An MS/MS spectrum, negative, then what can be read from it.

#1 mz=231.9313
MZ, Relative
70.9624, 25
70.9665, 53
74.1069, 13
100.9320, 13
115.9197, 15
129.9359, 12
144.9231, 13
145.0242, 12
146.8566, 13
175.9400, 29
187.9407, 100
Likely inorganic or metal-containing ion. (p = 0.80). It comes off at 12.1 min. CE 21.5.

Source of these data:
Source: Solanum lycopersicum
Mass spectrometer: Thermo Q Exactive Plus Orbitrap
Treatment: control (no waterlogging)
Method: C30 reversed phase, negative mode
Extract: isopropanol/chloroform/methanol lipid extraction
Material: roots
Strain: Moneymaker
Run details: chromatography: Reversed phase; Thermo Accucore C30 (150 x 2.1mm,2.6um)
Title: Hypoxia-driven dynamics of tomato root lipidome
